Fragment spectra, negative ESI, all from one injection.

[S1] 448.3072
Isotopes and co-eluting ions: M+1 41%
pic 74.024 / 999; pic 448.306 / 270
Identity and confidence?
Likely Glycoursodeoxycholic acid, CC(CCC(=O)NCC(=O)O)C1CCC2C3C(O)CC4CC(O)CCC4(C)C3CCC12C or a close isomer (C26H43NO5, [M-H]-). Likely class: Steroids and steroid derivatives. Observed at 518 s. Energy setting: 35.
Peak assignments: 74.024 C2H4NO2-; 448.306 C26H42NO5- precursor
Candidates for C26H43NO5 [M-H]-, with the chance of each: glycodeoxycholic acid, CC(CCC(=O)NCC(=O)O)C1CCC2C3CCC4CC(O)CCC4(C)C3CC(O)C12C: 30%; Glycoursodeoxycholic acid, CC(CCC(=O)NCC(=O)O)C1CCC2C3C(O)CC4CC(O)CCC4(C)C3CCC12C: 17%; Glycohyodeoxycholic acid, CC(CCC(=O)NCC(=O)O)C1CCC2C3CC(O)C4CC(O)CCC4(C)C3CCC12C: 15%; other: 38%

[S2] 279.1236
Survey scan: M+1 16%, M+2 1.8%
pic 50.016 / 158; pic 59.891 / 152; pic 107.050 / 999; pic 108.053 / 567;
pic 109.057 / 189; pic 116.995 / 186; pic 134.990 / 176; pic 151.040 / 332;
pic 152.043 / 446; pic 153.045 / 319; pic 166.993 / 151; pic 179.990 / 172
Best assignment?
C15H19O5-; most likely C15H20O5 as [M-H]-. No structure assigned. Some main peaks are unassigned, so the spectrum may be mixed. Observed at 519 s. Energy setting: 35.

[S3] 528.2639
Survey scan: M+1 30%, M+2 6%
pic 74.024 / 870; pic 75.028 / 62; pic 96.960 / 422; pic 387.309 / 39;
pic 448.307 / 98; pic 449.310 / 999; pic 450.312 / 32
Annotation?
Composition C26H42NO8S-; not identified further. Likely class: Steroids and steroid derivatives. Observed at 519 s. Energy setting: 35.
Peak assignments: 74.024 C2H4NO2-; 96.960 HO4S-

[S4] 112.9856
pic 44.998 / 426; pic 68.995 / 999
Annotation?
Likely Trifluoroacetic acid, O=C(O)C(F)(F)F (C2HF3O2, [M-H]-). Observed at 520 s. Energy setting: 35.
Peak assignments: 68.995 CF3-
Candidates for C2HF3O2 [M-H]-, with the chance of each: Trifluoroacetic acid, O=C(O)C(F)(F)F: 81%; other: 19%

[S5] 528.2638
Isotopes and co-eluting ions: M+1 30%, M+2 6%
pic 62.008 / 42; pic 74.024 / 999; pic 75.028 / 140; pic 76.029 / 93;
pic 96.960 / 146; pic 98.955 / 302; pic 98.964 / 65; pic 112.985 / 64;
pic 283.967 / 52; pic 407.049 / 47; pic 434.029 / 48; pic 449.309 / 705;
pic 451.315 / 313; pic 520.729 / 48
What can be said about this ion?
Composition C26H42NO8S-; not identified further. This scan alone may not settle the call. Some main peaks are unassigned, so the spectrum may be mixed. Observed at 520 s. Energy setting: 35.

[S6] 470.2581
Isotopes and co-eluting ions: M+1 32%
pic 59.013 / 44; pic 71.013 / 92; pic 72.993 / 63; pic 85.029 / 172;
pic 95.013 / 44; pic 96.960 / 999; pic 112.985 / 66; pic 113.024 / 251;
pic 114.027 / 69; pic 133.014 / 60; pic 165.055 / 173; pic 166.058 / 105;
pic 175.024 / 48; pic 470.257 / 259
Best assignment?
Tentative formulas, best first: C24H40NO6S-, score 0.71. Top candidate: [M-H]- of C24H41NO6S. If C24H40NO6S-: fragment formulas: 175.024 C6H7O6-, 165.055 C9H9O3-, 133.014 C4H5O5-, 113.024 C5H5O3-, 96.960 HO4S-, 95.013 C5H3O2-, 85.029 C4H5O2-, 72.993 C2HO3-, 71.013 C3H3O2-, 59.013 C2H3O2-. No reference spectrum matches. Observed at 521 s. Energy setting: 35.

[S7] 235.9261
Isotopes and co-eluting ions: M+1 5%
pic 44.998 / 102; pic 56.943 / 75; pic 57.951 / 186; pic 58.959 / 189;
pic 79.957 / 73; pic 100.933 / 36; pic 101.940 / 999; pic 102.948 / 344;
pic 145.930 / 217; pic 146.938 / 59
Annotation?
Likely inorganic or metal-containing ion. Observed at 521 s. Energy setting: 35.

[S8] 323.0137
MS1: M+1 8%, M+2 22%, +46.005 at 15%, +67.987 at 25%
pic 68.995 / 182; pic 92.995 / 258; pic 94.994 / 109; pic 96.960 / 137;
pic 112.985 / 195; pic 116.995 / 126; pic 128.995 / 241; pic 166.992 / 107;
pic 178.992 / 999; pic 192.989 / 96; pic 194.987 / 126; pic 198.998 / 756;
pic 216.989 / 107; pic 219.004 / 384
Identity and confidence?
No formula scored well. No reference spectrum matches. Observed at 521 s. Energy setting: 35.

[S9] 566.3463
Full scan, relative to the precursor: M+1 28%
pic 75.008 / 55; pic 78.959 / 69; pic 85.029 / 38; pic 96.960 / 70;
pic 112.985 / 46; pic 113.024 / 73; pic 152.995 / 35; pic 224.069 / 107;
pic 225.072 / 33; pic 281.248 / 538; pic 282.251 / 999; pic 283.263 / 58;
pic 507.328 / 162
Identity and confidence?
Composition C27H53NO9P-; not identified further. Some main peaks are unassigned, so the spectrum may be mixed. Observed at 523 s. Energy setting: 35.

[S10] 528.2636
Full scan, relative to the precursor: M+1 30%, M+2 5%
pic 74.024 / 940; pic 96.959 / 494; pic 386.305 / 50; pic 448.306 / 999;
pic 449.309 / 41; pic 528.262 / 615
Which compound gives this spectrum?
Composition C26H42NO8S-; not identified further. Observed at 523 s. Energy setting: 35.
Peak assignments: 74.024 C2H4NO2-; 96.959 HO4S-; 386.305 C25H40NO2-; 528.262 C26H42NO8S- precursor

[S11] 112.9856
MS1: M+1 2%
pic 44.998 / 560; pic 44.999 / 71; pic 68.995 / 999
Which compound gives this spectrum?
Tentatively Trifluoroacetic acid, O=C(O)C(F)(F)F (C2HF3O2, [M-H]-). Likely class: Carboxylic acids and derivatives. Observed at 523 s. Energy setting: 35.
Peak assignments: 68.995 CF3-
Candidates for C2HF3O2 [M-H]-, with the chance of each: Trifluoroacetic acid, O=C(O)C(F)(F)F: 64%; 3,3,4-trifluorodioxetane, FC1OOC1(F)F: 5%; 2,2-difluoro-2-hydroxyacetyl fluoride, O=C(F)C(O)(F)F: 5%; other: 26%

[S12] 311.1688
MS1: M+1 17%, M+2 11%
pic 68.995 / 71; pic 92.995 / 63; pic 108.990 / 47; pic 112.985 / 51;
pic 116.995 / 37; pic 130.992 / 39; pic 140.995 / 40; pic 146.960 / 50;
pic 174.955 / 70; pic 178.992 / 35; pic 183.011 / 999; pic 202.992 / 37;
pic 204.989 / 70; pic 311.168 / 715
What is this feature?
C17H27O3S-; most likely C17H28O3S as [M-H]-. No structure assigned. Likely class: Benzene and substituted derivatives. Observed at 523 s. Energy setting: 35.
Peak assignments: 183.011 C8H7O3S-; 311.168 C17H27O3S- precursor
Candidates for C17H28O3S [M-H]-, with the chance of each: 4-undecylbenzenesulfonic acid, CCCCCCCCCCCc1ccc(S(=O)(=O)O)cc1: 20%; other: 80%

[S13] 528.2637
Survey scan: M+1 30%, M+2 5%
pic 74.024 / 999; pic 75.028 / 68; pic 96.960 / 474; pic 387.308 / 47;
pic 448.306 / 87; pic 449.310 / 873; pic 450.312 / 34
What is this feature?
Tentatively CC(CCC(=O)NCC(=O)O)C1CCC2C3C(O)CC4CC(OS(=O)(=O)O)CCC4(C)C3CCC12C or a related isomer (C26H43NO8S, [M-H]-). Likely class: Steroids and steroid derivatives. Observed at 524 s. Energy setting: 35.
Peak assignments: 74.024 C2H4NO2-; 96.960 HO4S-
Candidates for C26H43NO8S [M-H]-, with the chance of each: CC(CCC(=O)NCC(=O)O)C1CCC2C3C(O)CC4CC(OS(=O)(=O)O)CCC4(C)C3CCC12C: 19%; glycochenodeoxycholic acid 7-sulfate, CC(CCC(=O)NCC(=O)O)C1CCC2C3C(OS(=O)(=O)O)CC4CC(O)CCC4(C)C3CCC12C: 14%; other: 67%

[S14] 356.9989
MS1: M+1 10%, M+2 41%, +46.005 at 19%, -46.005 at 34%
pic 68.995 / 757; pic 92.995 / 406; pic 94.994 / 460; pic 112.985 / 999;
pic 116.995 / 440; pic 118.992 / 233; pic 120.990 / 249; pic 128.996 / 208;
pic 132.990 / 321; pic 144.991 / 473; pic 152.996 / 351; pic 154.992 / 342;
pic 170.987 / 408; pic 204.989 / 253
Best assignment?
No formula scored well. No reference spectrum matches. Observed at 524 s. Energy setting: 35.

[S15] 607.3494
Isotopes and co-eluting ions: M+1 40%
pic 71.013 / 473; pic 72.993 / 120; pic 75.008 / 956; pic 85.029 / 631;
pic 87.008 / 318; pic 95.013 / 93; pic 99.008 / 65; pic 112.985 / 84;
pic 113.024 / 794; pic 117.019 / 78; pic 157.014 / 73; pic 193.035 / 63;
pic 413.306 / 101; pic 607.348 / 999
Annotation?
C33H51O10-; most likely C33H52O10 as [M-H]-. No structure assigned. Observed at 524 s. Energy setting: 35.
Peak assignments: 71.013 C3H3O2-; 72.993 C2HO3-; 75.008 C2H3O3-; 85.029 C4H5O2-; 87.008 C3H3O3-; 95.013 C5H3O2-; 99.008 C4H3O3-; 113.024 C5H5O3-; 117.019 C4H5O4-; 157.014 C6H5O5-; 193.035 C6H9O7-; 607.348 C33H51O10- precursor

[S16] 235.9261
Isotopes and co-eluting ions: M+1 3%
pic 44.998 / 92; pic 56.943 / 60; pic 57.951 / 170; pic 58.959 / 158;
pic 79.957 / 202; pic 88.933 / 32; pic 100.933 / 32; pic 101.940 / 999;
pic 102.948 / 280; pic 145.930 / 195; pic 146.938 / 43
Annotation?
Likely inorganic or metal-containing ion. Observed at 525 s. Energy setting: 35.

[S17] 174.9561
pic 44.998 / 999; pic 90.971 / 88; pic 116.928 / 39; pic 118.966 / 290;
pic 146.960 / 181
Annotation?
Likely inorganic or metal-containing ion. Observed at 525 s. Energy setting: 35.

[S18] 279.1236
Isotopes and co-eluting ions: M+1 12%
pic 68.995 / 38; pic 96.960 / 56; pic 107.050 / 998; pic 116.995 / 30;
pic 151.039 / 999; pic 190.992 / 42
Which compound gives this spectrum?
Tentative composition C15H19O5-. May be an in-source fragment. Observed at 526 s. Energy setting: 35.
Peak assignments: 107.050 C7H7O-; 151.039 C8H7O3-

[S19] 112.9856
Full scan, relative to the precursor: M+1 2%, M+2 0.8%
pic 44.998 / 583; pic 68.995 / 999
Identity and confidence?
Likely Trifluoroacetic acid, O=C(O)C(F)(F)F (C2HF3O2, [M-H]-). Likely class: Carboxylic acids and derivatives. Observed at 527 s. Energy setting: 35.
Peak assignments: 68.995 CF3-
Candidates for C2HF3O2 [M-H]-, with the chance of each: Trifluoroacetic acid, O=C(O)C(F)(F)F: 81%; other: 19%

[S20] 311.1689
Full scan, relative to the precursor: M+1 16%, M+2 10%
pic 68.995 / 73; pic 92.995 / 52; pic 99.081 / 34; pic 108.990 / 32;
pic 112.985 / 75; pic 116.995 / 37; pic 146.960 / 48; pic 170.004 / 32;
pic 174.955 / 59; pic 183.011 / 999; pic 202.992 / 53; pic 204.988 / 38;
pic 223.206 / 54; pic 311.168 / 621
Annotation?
C17H27O3S-; most likely C17H28O3S as [M-H]-. No structure assigned. Likely class: Benzene and substituted derivatives. Observed at 527 s. Energy setting: 35.
Peak assignments: 183.011 C8H7O3S-; 223.206 C15H27O-; 311.168 C17H27O3S- precursor
Candidates for C17H28O3S [M-H]-, with the chance of each: 4-undecylbenzenesulfonic acid, CCCCCCCCCCCc1ccc(S(=O)(=O)O)cc1: 15%; other: 85%

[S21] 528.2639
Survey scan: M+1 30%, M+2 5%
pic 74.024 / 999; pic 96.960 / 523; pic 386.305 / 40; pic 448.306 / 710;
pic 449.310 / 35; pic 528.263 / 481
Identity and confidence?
Tentatively CC(CCC(=O)NCC(=O)O)C1CCC2C3C(O)CC4CC(OS(=O)(=O)O)CCC4(C)C3CCC12C or a related isomer (C26H43NO8S, [M-H]-). Observed at 527 s. Energy setting: 35.
Peak assignments: 74.024 C2H4NO2-; 96.960 HO4S-; 386.305 C25H40NO2-; 528.263 C26H42NO8S- precursor
Candidates for C26H43NO8S [M-H]-, with the chance of each: CC(CCC(=O)NCC(=O)O)C1CCC2C3C(O)CC4CC(OS(=O)(=O)O)CCC4(C)C3CCC12C: 25%; glycochenodeoxycholic acid 7-sulfate, CC(CCC(=O)NCC(=O)O)C1CCC2C3C(OS(=O)(=O)O)CC4CC(O)CCC4(C)C3CCC12C: 12%; glycodeoxycholic acid 3-sulfate, CC(CCC(=O)NCC(=O)O)C1CCC2C3CCC4CC(OS(=O)(=O)O)CCC4(C)C3CC(O)C12C: 5%; other: 58%

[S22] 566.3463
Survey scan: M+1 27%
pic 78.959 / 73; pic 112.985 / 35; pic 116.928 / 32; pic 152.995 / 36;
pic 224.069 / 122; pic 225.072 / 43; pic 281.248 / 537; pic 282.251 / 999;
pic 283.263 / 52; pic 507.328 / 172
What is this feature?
Composition C27H53NO9P-; not identified further. Some main peaks are unassigned, so the spectrum may be mixed. Observed at 527 s. Energy setting: 35.

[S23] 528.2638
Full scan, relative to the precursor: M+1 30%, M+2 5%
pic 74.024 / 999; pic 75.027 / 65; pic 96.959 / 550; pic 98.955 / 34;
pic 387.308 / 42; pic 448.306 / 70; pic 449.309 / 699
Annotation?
Tentatively CC(CCC(=O)NCC(=O)O)C1CCC2C3C(O)CC4CC(OS(=O)(=O)O)CCC4(C)C3CCC12C or a related isomer (C26H43NO8S, [M-H]-). Likely class: Steroids and steroid derivatives. Observed at 528 s. Energy setting: 35.
Peak assignments: 74.024 C2H4NO2-; 96.959 HO4S-
Candidates for C26H43NO8S [M-H]-, with the chance of each: CC(CCC(=O)NCC(=O)O)C1CCC2C3C(O)CC4CC(OS(=O)(=O)O)CCC4(C)C3CCC12C: 19%; glycochenodeoxycholic acid 7-sulfate, CC(CCC(=O)NCC(=O)O)C1CCC2C3C(OS(=O)(=O)O)CC4CC(O)CCC4(C)C3CCC12C: 14%; other: 67%

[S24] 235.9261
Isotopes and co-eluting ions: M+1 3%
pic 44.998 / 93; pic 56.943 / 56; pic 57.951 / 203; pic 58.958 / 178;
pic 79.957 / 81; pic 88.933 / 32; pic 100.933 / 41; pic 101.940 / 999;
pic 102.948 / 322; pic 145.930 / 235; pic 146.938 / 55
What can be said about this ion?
Likely inorganic or metal-containing ion. Observed at 528 s. Energy setting: 35.

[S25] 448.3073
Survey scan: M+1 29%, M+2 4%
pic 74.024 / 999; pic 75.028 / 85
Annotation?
Likely Glycoursodeoxycholic acid, CC(CCC(=O)NCC(=O)O)C1CCC2C3C(O)CC4CC(O)CCC4(C)C3CCC12C or a close isomer (C26H43NO5, [M-H]-). Likely class: Steroids and steroid derivatives. Observed at 529 s. Energy setting: 35.
Peak assignments: 74.024 C2H4NO2-
Candidates for C26H43NO5 [M-H]-, with the chance of each: glycodeoxycholic acid, CC(CCC(=O)NCC(=O)O)C1CCC2C3CCC4CC(O)CCC4(C)C3CC(O)C12C: 26%; Glycoursodeoxycholic acid, CC(CCC(=O)NCC(=O)O)C1CCC2C3C(O)CC4CC(O)CCC4(C)C3CCC12C: 11%; Glycohyodeoxycholic acid, CC(CCC(=O)NCC(=O)O)C1CCC2C3CC(O)C4CC(O)CCC4(C)C3CCC12C: 8%; other: 55%

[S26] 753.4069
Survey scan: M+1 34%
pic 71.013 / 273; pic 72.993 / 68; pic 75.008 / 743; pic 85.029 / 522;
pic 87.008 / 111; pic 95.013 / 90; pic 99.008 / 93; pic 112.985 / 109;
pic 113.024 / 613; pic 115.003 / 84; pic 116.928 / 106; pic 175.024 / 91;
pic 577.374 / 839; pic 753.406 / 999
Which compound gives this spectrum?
Tentative composition C39H61O14-. Observed at 529 s. Energy setting: 35.
Peak assignments: 71.013 C3H3O2-; 72.993 C2HO3-; 75.008 C2H3O3-; 85.029 C4H5O2-; 87.008 C3H3O3-; 95.013 C5H3O2-; 99.008 C4H3O3-; 113.024 C5H5O3-; 115.003 C4H3O4-; 175.024 C6H7O6-; 753.406 C39H61O14- precursor

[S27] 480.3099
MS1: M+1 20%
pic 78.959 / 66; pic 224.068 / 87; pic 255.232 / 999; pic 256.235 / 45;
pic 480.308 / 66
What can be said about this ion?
C23H47NO7P-; most likely C23H48NO7P as [M-H]-. No structure assigned. Likely class: Glycerophospholipids. Observed at 529 s. Energy setting: 35.
Peak assignments: 78.959 O3P-; 224.068 C7H15NO5P-; 255.232 C16H31O2-; 480.308 C23H47NO7P- precursor
Candidates for C23H48NO7P [M-H]-, with the chance of each: CCCCCCCCCCCCCCCC(=O)OCC(O)COP(=O)(O)OCCN(C)C: 30%; other: 70%

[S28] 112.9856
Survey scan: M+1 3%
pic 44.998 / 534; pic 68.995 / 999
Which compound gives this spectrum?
Likely Trifluoroacetic acid, O=C(O)C(F)(F)F (C2HF3O2, [M-H]-). Observed at 530 s. Energy setting: 35.
Peak assignments: 68.995 CF3-
Candidates for C2HF3O2 [M-H]-, with the chance of each: Trifluoroacetic acid, O=C(O)C(F)(F)F: 81%; other: 19%

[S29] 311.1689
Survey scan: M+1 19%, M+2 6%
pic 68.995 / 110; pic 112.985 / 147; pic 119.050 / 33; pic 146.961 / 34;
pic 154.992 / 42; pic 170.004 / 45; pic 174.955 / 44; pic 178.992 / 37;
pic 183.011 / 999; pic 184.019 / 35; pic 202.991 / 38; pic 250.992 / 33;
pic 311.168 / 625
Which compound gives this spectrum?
C17H27O3S-; most likely C17H28O3S as [M-H]-. No structure assigned. This scan alone may not settle the call. Observed at 531 s. Energy setting: 35.
Peak assignments: 183.011 C8H7O3S-; 311.168 C17H27O3S- precursor
Candidates for C17H28O3S [M-H]-, with the chance of each: 4-undecylbenzenesulfonic acid, CCCCCCCCCCCc1ccc(S(=O)(=O)O)cc1: 13%; other: 87%

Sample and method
Sample origin: Homo sapiens
Acquired on: Thermo Orbitrap Fusion Lumos Tribrid
Study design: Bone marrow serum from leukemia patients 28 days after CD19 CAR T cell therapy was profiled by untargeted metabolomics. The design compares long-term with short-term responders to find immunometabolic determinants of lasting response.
This injection: method: reversed-phase negative; clinical group: leukemia, long-term responder to CD19 CAR T therapy; time: day 28 after CAR T infusion; treatment: CD19 CAR T cell therapy; material: bone marrow serum
Project: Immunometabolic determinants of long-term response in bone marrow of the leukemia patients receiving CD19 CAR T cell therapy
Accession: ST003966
